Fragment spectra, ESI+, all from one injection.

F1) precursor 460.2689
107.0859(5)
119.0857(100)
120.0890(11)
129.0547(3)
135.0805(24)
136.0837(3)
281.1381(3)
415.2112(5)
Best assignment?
Best ion formula, uncertain: C26H38NO6+. A better scan would help confirm this. (p = 0.85). Elutes at 4.9 min.
Annotated peaks: 107.0859 C8H11+; 119.0857 C9H11+; 135.0805 C9H11O+; 415.2112 C24H31O6+ (C2H7N lost)

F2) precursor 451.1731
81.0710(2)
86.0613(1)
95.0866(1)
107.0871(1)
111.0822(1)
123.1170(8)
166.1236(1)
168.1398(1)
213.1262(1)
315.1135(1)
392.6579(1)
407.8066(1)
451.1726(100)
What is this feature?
Best ion formula, uncertain: C24H28NaO7+. This ion alone may not settle the call. (p = 0.82). Elutes at 4.5 min.
Annotated peaks: 81.0710 C6H9+; 95.0866 C7H11+; 213.1262 C13H18NaO+; 451.1726 C24H28NaO7+ precursor

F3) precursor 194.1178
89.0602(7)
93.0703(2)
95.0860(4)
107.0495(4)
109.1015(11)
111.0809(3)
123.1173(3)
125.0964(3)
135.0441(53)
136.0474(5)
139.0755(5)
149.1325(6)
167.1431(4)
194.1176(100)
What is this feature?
Ion C11H16NO2+, likely [M]+ of C11H16NO2; structure open. (p = 0.77). Elutes at 4.7 min.
Chance of each structure for C11H16NO2 [M]+: (4-carboxyphenyl)methyl-trimethylazanium, C[N+](C)(C)Cc1ccc(C(=O)O)cc1, p=0.46; none of these, p=0.54
Annotated peaks: 93.0703 C7H9+ (C4H7NO2 lost); 95.0860 C7H11+ (C4H5NO2 lost); 107.0495 C7H7O+ (C4H9NO lost); 109.1015 C8H13+ (C3H3NO2 lost); 111.0809 C7H11O+ (C4H5NO lost); 125.0964 C8H13O+ (C3H3NO lost); 135.0441 C8H7O2+ (C3H9N lost); 139.0755 C8H11O2+ (C3H5N lost); 194.1176 C11H16NO2+ precursor

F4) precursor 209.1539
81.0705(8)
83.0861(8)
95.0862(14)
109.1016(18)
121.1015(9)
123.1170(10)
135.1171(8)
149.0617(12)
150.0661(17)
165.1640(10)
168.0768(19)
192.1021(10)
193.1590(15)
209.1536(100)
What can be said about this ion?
The ion is C13H21O2+. Elutes at 5.0 min.

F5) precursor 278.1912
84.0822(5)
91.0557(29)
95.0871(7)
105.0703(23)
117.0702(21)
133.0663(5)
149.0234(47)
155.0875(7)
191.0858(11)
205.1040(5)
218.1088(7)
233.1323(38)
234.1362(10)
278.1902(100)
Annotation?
Best ion formula, uncertain: C20H24N+. A better scan would help confirm this. Elutes at 4.9 min.

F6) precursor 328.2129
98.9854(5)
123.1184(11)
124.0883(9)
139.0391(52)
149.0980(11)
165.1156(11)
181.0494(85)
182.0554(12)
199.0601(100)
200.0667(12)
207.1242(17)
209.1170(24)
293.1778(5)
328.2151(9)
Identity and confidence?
Ion C17H30NO5+, likely [M+NH4]+ of C17H26O5; structure open. (p = 0.83). Elutes at 4.6 min.
Annotated peaks: 139.0391 C7H7O3+ (C10H23NO2 lost); 165.1156 C10H15NO+•; 199.0601 C9H11O5+ (C8H19N lost); 209.1170 C12H17O3+ (C5H13NO2 lost); 328.2151 C17H30NO5+ precursor

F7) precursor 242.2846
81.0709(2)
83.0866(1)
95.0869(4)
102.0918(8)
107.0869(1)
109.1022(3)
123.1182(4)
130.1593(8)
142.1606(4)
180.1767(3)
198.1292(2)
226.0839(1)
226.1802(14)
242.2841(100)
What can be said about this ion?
Best ion formula, uncertain: C16H36N+. Elutes at 4.7 min.

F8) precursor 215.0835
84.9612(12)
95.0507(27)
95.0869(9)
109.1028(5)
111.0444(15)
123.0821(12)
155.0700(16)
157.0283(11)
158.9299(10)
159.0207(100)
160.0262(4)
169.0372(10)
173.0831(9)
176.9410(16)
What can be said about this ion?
Neutral losses: C4H8 to 159.0207. Low-mass fragments fit 111.0444 C6H7O2+. Formula: undetermined. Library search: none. Elutes at 4.4 min.

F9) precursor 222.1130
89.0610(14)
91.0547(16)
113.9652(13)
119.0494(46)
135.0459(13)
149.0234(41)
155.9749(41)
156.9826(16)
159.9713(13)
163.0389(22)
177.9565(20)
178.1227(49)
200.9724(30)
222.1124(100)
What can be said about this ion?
Best ion formula, uncertain: C12H16NO3+. Elutes at 4.6 min.

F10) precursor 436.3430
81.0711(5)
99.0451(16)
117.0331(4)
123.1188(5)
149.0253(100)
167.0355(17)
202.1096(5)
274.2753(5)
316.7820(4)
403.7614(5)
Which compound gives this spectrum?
Best ion formula, uncertain: C26H46NO4+. A better scan would help confirm this. Elutes at 4.6 min.

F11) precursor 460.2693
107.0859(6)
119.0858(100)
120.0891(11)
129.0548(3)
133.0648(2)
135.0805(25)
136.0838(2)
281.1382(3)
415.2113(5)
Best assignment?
Best ion formula, uncertain: C26H38NO6+. A better scan would help confirm this. (p = 0.86). Elutes at 5.0 min.
Annotated peaks: 107.0859 C8H11+; 119.0858 C9H11+; 135.0805 C9H11O+; 415.2113 C24H31O6+ (C2H7N lost)

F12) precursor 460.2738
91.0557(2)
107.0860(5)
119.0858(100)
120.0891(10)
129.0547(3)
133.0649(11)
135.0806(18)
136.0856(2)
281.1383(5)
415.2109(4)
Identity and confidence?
Low-mass fragments fit 135.0806 C9H11O+, 119.0858 C9H11+. Formula: undetermined. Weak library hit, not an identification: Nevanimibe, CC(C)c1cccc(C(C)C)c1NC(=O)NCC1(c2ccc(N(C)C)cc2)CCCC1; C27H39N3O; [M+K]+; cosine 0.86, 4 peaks. Elutes at 5.2 min.

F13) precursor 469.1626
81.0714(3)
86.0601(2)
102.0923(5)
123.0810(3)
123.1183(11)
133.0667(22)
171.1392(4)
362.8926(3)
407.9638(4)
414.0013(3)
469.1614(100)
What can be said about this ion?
Best ion formula, uncertain: C24H30KO7+. This ion alone may not settle the call. Elutes at 4.6 min.

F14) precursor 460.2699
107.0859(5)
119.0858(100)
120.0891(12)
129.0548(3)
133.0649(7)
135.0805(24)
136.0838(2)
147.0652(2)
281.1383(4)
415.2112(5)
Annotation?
Best ion formula, uncertain: C26H38NO6+. A better scan would help confirm this. (p = 0.86). Elutes at 5.1 min.
Annotated peaks: 107.0859 C8H11+; 119.0858 C9H11+; 133.0649 C9H9O+; 135.0805 C9H11O+; 281.1383 C15H21O5+ (C11H17NO lost); 415.2112 C24H31O6+ (C2H7N lost)

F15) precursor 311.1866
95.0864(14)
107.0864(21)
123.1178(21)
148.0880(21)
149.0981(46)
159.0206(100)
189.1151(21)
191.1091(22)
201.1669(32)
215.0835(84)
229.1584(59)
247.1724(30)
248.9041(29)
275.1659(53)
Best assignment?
Best ion formula, uncertain: C17H27O5+. A better scan would help confirm this. Some main peaks are unassigned, so the spectrum may be mixed. Elutes at 4.5 min.

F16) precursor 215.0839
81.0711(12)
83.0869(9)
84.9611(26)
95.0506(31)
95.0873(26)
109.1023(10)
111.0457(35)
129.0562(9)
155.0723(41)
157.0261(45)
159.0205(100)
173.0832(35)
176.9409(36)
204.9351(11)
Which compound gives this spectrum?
Neutral losses: C4H8 to 159.0205. Formula: undetermined. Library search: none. Elutes at 4.5 min.

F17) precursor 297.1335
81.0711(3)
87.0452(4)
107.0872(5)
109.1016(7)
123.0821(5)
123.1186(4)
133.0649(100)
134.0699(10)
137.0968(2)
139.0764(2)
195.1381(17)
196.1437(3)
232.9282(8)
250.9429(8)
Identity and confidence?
Ion C15H21O6+, likely [M+H]+ of C15H20O6; structure open. (p = 0.74). Elutes at 4.5 min.
Annotated peaks: 109.1016 C8H13+ (C7H8O6 lost); 133.0649 C9H9O+ (C6H12O5 lost); 195.1381 C12H19O2+ (C3H2O4 lost)

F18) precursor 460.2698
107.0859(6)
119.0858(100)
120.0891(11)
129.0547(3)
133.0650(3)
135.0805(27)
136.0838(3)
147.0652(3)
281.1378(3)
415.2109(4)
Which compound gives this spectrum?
Best ion formula, uncertain: C26H38NO6+. A better scan would help confirm this. (p = 0.86). Elutes at 4.7 min.
Annotated peaks: 107.0859 C8H11+; 119.0858 C9H11+; 135.0805 C9H11O+

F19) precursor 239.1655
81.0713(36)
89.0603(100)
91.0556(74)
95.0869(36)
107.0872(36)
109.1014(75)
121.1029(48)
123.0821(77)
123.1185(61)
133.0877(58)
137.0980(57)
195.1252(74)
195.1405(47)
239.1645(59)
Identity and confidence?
The ion is C14H23O3+. Some main peaks are unassigned, so the spectrum may be mixed. Elutes at 4.5 min.

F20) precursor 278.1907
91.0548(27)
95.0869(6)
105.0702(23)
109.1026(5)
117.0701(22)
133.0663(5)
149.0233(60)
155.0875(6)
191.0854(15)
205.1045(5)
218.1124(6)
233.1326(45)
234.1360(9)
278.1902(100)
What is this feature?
The ion is C20H24N+. (p = 1.00). Elutes at 5.0 min.
Annotated peaks: 91.0548 C7H7+ (C13H17N lost); 105.0702 C8H9+ (C12H15N lost); 117.0701 C9H9+ (C11H15N lost); 191.0854 C15H11+ (C5H13N lost); 233.1326 C18H17+ (C2H7N lost); 278.1902 C20H24N+ precursor

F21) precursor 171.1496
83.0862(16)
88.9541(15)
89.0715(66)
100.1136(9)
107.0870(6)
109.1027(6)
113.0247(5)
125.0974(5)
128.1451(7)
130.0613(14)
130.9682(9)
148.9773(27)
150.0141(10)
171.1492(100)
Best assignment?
Ion C9H19N2O+, likely [M+H]+ of C9H18N2O; structure open. Elutes at 4.6 min.

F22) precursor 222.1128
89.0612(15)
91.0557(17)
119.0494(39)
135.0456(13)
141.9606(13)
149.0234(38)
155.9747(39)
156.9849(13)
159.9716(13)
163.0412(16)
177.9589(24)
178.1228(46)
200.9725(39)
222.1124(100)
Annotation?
Best ion formula, uncertain: C12H16NO3+. Elutes at 4.8 min.

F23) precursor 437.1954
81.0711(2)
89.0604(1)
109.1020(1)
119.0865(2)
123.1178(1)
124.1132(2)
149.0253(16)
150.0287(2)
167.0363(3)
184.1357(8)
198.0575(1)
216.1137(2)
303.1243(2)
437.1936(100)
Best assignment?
Best ion formula, uncertain: C24H30NaO6+. A better scan would help confirm this. Elutes at 4.8 min.

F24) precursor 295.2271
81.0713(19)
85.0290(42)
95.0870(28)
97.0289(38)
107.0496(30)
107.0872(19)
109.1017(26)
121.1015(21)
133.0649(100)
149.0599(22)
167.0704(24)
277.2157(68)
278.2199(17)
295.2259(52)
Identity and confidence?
The ion is C18H31O3+. Elutes at 5.1 min.

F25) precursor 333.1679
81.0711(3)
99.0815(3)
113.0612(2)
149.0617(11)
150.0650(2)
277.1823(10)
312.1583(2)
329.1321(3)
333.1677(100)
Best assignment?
Best ion formula, uncertain: C17H26NaO5+. This ion alone may not settle the call. Elutes at 4.5 min.

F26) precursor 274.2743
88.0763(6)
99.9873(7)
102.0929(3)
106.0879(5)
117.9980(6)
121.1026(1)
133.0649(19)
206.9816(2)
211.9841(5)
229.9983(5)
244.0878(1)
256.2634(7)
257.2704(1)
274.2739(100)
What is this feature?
The ion is C16H36NO2+. Elutes at 4.8 min.

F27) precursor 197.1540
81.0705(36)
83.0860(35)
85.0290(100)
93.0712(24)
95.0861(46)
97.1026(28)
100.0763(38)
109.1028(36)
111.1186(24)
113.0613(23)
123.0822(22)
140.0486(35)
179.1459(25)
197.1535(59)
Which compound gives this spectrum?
The ion is C12H21O2+. Elutes at 4.8 min.

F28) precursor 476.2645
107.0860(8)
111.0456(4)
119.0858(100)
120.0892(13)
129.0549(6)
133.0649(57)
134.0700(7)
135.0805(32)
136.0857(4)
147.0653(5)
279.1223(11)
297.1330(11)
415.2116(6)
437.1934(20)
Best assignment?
Low-mass fragments fit 135.0805 C9H11O+, 129.0549 C6H9O3+, 119.0858 C9H11+, 107.0860 C8H11+. Formula: undetermined. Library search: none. Elutes at 4.9 min.

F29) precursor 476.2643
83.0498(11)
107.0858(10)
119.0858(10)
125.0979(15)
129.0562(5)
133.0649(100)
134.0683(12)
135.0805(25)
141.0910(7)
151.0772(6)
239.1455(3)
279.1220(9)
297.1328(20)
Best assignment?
Best ion formula, uncertain: C26H38NO7+. (p = 0.52). Elutes at 4.8 min.
Annotated peaks: 83.0498 C5H7O+; 107.0858 C8H11+; 119.0858 C9H11+; 133.0649 C9H9O+; 135.0805 C9H11O+; 141.0910 C8H13O2+; 297.1328 C15H21O6+ (C11H17NO lost)

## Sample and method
Listed for the study as a whole: Homo sapiens, environmental samples
Mass spectrometer: Orbitrap (Q-Exactive)
Study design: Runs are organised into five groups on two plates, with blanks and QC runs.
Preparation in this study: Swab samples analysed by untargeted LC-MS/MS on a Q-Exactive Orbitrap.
Material: swab
